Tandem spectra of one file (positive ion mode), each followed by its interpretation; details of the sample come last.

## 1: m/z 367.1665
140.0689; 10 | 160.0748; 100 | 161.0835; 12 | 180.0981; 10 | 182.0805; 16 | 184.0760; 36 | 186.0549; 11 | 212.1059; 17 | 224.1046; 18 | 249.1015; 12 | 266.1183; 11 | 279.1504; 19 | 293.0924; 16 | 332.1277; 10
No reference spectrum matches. Ranked ion formulas (unconfirmed): C13H27N4O6S+, score 0.22. Mass differences fit H2O + NH3 to 332.1277. Eluted at 9.6 min.

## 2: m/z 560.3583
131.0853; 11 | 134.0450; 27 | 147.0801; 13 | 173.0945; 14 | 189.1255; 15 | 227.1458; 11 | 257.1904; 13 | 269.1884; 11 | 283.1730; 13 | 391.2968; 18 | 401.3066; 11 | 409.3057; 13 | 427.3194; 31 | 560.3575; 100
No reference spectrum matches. No formula scored well. Fragments with one fitting formula: 131.0853 C10H11+. Eluted at 9.5 min.

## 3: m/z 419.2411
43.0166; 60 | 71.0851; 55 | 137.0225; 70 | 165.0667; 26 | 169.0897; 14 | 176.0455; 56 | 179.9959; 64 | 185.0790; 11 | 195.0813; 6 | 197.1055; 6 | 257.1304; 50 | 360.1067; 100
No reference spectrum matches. No formula scored well. Fragments with one fitting formula: 71.0851 C5H11+, 43.0166 C2H3O+. Eluted at 7.2 min.

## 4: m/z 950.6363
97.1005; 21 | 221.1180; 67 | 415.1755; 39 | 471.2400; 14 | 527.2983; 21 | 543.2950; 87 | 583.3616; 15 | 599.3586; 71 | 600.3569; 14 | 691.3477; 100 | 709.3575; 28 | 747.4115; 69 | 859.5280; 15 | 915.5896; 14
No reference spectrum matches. No formula scored well. Mass differences fit H2O + NH3 to 915.5896. Fragments with one fitting formula: 97.1005 C7H13+. Eluted at 10.3 min.

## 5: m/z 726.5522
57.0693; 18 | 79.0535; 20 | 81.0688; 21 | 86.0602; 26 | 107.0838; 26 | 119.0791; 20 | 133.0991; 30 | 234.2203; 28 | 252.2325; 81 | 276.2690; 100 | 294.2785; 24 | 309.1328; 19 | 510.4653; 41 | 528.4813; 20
Ion formula probably C41H76NO9+. Estimated probability 0.84. Eluted at 9.9 min.
Assigned peaks: 57.0693 C4H9+ | 79.0535 C6H7+ | 81.0688 C6H9+ | 234.2203 C16H28N+ | 252.2325 C16H30NO+ | 276.2690 C19H34N+ | 294.2785 C19H36NO+ | 309.1328 C16H21O6+

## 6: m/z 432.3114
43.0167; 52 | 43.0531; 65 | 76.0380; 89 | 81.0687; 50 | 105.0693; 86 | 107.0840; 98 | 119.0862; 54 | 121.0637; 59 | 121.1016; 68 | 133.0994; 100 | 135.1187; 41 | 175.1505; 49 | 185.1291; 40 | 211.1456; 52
The ion is C26H42NO4+. Class: Steroids and steroid derivatives. Estimated probability 0.98. Eluted at 5.8 min.
Assigned peaks: 43.0167 C2H3O+ | 43.0531 C3H7+ | 76.0380 C2H6NO2+ | 81.0687 C6H9+ | 105.0693 C8H9+ | 121.0637 C8H9O+ | 121.1016 C9H13+

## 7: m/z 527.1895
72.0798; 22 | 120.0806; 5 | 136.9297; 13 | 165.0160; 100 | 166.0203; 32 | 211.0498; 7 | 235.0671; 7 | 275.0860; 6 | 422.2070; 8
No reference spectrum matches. No formula scored well. Fragments with one fitting formula: 120.0806 C8H10N+, 72.0798 C4H10N+. Eluted at 4.2 min.

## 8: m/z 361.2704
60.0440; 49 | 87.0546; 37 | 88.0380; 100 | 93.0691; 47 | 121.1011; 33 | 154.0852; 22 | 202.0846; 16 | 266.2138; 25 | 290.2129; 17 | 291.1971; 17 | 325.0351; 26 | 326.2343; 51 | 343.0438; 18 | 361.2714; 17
C18H37N2O5+; most likely C18H36N2O5 as [M+H]+. No structure assigned. This scan alone may not settle the call. Estimated probability 0.91. Eluted at 4.2 min.
Structure candidates for C18H36N2O5 [M+H]+, most likely first: Neoenactin NL1, CCCCCC(O)CCCCCCC(=O)CCN(O)C(=O)C(N)CO: 34% | none of these: 66%
Assigned peaks: 60.0440 C2H6NO+ | 87.0546 C3H7N2O+ | 88.0380 C3H6NO2+ | 93.0691 C7H9+ | 121.1011 C9H13+ | 154.0852 C8H12NO2+ | 361.2714 C18H37N2O5+ precursor

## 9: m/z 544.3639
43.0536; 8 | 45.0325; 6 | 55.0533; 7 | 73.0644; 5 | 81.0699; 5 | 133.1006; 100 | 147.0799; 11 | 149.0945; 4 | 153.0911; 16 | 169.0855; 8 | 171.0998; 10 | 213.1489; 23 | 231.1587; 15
Ion formula probably C32H50NO6+. Estimated probability 0.69. Eluted at 9.8 min.
Assigned peaks: 43.0536 C3H7+ | 45.0325 C2H5O+ | 55.0533 C4H7+ | 73.0644 C4H9O+ | 81.0699 C6H9+ | 133.1006 C10H13+ | 147.0799 C10H11O+ | 149.0945 C10H13O+ | 153.0911 C9H13O2+ | 169.0855 C9H13O3+ | 171.0998 C9H15O3+ | 213.1489 C12H21O3+ | 231.1587 C12H23O4+

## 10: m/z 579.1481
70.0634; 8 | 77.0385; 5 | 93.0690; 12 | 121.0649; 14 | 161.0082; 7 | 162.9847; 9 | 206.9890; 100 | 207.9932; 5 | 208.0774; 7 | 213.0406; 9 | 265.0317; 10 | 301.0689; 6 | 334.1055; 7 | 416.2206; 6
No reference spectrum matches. No formula scored well. Fragments with one fitting formula: 121.0649 C8H9O+, 93.0690 C7H9+. Eluted at 4.6 min.

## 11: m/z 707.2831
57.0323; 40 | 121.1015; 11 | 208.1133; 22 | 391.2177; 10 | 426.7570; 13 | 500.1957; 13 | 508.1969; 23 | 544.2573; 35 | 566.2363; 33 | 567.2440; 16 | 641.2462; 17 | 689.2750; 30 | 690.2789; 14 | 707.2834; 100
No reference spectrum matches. No formula scored well. Fragments with one fitting formula: 121.1015 C9H13+, 57.0323 C3H5O+. Eluted at 9.4 min.

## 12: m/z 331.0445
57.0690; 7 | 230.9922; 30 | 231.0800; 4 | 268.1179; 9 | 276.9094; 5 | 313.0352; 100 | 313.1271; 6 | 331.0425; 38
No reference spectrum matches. Ranked ion formulas (unconfirmed): C16H11O8+, score 0.70. Fragments with one fitting formula: 57.0690 C4H9+. Eluted at 4.2 min.

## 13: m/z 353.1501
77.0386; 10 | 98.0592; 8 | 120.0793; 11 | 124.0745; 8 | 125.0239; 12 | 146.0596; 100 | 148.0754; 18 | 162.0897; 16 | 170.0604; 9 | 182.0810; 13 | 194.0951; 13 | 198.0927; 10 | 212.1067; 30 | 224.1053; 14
Ion formula probably C20H21N2O4+. Estimated probability 0.63. Eluted at 5.9 min.
Assigned peaks: 77.0386 C6H5+ | 98.0592 C5H8NO+ | 120.0793 C8H10N+ | 124.0745 C7H10NO+ | 146.0596 C9H8NO+ | 148.0754 C9H10NO+ | 162.0897 C10H12NO+ | 170.0604 C11H8NO+ | 182.0810 C9H12NO3+ | 194.0951 C14H12N+ | 212.1067 C14H14NO+ | 224.1053 C15H14NO+

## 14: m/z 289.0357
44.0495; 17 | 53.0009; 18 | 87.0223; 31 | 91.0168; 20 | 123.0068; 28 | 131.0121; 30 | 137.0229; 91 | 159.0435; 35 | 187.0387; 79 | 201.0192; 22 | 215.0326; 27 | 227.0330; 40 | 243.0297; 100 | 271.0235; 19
C14H9O7+; most likely C14H8O7 as [M+H]+. No structure assigned. Estimated probability 0.96. Eluted at 6.4 min.
Structure candidates for C14H8O7 [M+H]+, most likely first: Cc1cc(=O)c2c(O)c3c(=O)oc(C(=O)O)cc3cc2o1 (in silico): 10% | O=C(O)c1c(O)c(O)cc2oc3cccc(O)c3c(=O)c12 (in silico): 3% | none of these: 87%
Assigned peaks: 137.0229 C7H5O3+ | 159.0435 C10H7O2+ | 187.0387 C11H7O3+ | 215.0326 C12H7O4+ | 227.0330 C13H7O4+

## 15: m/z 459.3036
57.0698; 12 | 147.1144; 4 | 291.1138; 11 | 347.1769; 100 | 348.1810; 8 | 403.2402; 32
Ion formula probably C28H44O3P+. Class: Benzene and substituted derivatives. Estimated probability 0.78. Eluted at 10.1 min.
Structure candidates for C28H43O3P [M+H]+, most likely first: bis(2,4-ditert-butylphenyl) hydrogen phosphite, CC(C)(C)c1ccc(OP(O)Oc2ccc(C(C)(C)C)cc2C(C)(C)C)c(C(C)(C)C)c1: 45% | none of these: 55%
Assigned peaks: 57.0698 C4H9+ | 291.1138 C16H20O3P+ | 347.1769 C20H28O3P+ | 403.2402 C24H36O3P+

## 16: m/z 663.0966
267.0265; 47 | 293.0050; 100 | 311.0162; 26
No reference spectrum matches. Ranked ion formulas (unconfirmed): C30H24NaO16+, score 0.34. Eluted at 5.3 min.

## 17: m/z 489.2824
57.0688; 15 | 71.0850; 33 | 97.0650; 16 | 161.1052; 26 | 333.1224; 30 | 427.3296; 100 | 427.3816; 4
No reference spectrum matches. No formula scored well. Fragments with one fitting formula: 97.0650 C6H9O+, 71.0850 C5H11+, 57.0688 C4H9+. Eluted at 9.5 min.

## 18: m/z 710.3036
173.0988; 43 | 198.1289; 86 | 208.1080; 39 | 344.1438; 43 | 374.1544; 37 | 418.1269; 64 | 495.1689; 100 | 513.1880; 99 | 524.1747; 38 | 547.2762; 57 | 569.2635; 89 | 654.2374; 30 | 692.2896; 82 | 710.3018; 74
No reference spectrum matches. No formula scored well. Mass differences fit H2O to 692.2896, C4H8 to 654.2374. Eluted at 9.4 min.

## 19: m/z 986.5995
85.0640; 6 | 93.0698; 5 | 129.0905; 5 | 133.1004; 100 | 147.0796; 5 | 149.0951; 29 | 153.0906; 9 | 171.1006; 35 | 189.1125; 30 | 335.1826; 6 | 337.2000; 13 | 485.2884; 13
Likely CCCc1ccc(C2OC(C(O)CO)C3OC(c4ccc(CCC)cc4)OC(CCC)C3O2)cc1 or a close isomer (C29H40O6, [2M+NH4]+). Another ion of the same compound would help confirm this. Estimated probability 0.80. Eluted at 8.8 min.
Assigned peaks: 85.0640 C5H9O+ | 93.0698 C7H9+ | 129.0905 C7H13O2+ | 133.1004 C10H13+ | 147.0796 C10H11O+ | 149.0951 C10H13O+ | 153.0906 C9H13O2+ | 171.1006 C9H15O3+ | 189.1125 C9H17O4+ | 335.1826 C19H27O5+ | 337.2000 C19H29O5+ | 485.2884 C29H41O6+

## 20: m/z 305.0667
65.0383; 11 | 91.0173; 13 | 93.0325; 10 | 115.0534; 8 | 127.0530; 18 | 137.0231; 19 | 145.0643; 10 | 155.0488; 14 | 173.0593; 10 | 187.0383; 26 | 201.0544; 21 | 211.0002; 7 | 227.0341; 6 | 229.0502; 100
C15H13O7+; most likely C15H12O7 as [M+H]+. No structure assigned. Estimated probability 0.98. Eluted at 4.4 min.
Assigned peaks: 65.0383 C5H5+ | 93.0325 C6H5O+ | 115.0534 C9H7+ | 127.0530 C10H7+ | 137.0231 C7H5O3+ | 145.0643 C10H9O+ | 155.0488 C11H7O+ | 173.0593 C11H9O2+ | 187.0383 C11H7O3+ | 201.0544 C12H9O3+ | 227.0341 C13H7O4+

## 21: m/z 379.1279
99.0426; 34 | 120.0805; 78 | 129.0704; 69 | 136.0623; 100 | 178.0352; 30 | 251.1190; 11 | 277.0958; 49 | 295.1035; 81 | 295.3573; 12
Ion formula probably C19H20N2NaO5+. Another ion of the same compound would help confirm this. Estimated probability 0.71. Eluted at 4.7 min.
Assigned peaks: 120.0805 C8H10N+ | 129.0704 C10H9+ | 136.0623 C7H8N2O+• | 178.0352 C6H7N2NaO3+• | 277.0958 C17H13N2O2+ | 295.1035 C15H16N2NaO3+

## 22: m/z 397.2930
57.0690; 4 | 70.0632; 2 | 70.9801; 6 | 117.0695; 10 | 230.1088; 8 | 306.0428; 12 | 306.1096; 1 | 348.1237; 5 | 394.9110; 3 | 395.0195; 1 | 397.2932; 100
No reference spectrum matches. No formula scored well. Fragments with one fitting formula: 117.0695 C9H9+, 57.0690 C4H9+. Eluted at 7.5 min.

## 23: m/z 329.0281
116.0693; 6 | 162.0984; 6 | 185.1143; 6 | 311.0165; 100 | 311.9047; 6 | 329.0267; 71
Ion formula probably C14H10NaO8+. This scan alone may not settle the call. Estimated probability 0.82. Eluted at 4.0 min.
Assigned peaks: 311.0165 C14H8NaO7+ | 329.0267 C14H10NaO8+ precursor

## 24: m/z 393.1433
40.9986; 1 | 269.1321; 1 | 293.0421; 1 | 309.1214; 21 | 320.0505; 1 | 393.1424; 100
Ion formula probably C20H22N2NaO5+. Class: Isoindoles and derivatives. This scan alone may not settle the call. Estimated probability 0.69. Eluted at 5.2 min.
Structure candidates for C20H22N2O5 [M+Na]+, most likely first: Speradine D, CC(=O)CC(=O)N1C(=O)C2C(Cc3cccc4c3C2(O)C(=O)N4C)C1(C)C: 29% | none of these: 71%
Assigned peaks: 293.0421 C15H10NaO5+ | 320.0505 C16H11NNaO5+ | 393.1424 C20H22N2NaO5+ precursor

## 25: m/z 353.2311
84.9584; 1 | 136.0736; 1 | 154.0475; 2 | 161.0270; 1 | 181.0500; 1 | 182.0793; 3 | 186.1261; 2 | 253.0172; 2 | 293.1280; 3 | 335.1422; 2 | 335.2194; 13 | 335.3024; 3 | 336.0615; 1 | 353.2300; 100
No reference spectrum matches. No formula scored well. Mass differences fit H2O to 335.2194. Eluted at 5.6 min.

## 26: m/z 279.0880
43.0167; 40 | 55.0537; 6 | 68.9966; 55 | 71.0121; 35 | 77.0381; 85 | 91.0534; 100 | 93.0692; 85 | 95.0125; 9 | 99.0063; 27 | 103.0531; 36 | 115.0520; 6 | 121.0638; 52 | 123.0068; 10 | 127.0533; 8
C14H15O6+; most likely C14H14O6 as [M+H]+. No structure assigned. Estimated probability 0.78. Eluted at 4.3 min.
Assigned peaks: 43.0167 C2H3O+ | 55.0537 C4H7+ | 68.9966 C3HO2+ | 71.0121 C3H3O2+ | 77.0381 C6H5+ | 91.0534 C7H7+ | 93.0692 C7H9+ | 95.0125 C5H3O2+ | 99.0063 C4H3O3+ | 103.0531 C8H7+ | 121.0638 C8H9O+ | 127.0533 C10H7+

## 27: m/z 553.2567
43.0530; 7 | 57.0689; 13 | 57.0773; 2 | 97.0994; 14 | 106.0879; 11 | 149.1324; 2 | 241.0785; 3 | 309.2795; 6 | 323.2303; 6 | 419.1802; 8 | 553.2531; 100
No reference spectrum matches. No formula scored well. Fragments with one fitting formula: 149.1324 C11H17+, 57.0689 C4H9+. Eluted at 9.6 min.

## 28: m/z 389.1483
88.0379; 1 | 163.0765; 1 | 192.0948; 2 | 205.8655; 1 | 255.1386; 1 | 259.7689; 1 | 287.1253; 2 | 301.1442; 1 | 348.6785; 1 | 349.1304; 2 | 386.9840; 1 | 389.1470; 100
The ion is C21H22N2NaO4+. Another ion of the same compound would help confirm this. Eluted at 5.8 min.

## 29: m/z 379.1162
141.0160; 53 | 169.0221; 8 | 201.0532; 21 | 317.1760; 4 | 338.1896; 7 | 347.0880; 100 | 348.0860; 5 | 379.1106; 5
Ion formula probably C20H20NaO6+. Estimated probability 0.74. Eluted at 5.8 min.
Assigned peaks: 141.0160 C4H6NaO4+ | 201.0532 C12H9O3+ | 347.0880 C19H16NaO5+ | 379.1106 C20H20NaO6+ precursor

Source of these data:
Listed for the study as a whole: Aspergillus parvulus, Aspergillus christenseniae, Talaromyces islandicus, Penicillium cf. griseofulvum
Mass spectrometer: 6545 Q-TOF LC/MS
Data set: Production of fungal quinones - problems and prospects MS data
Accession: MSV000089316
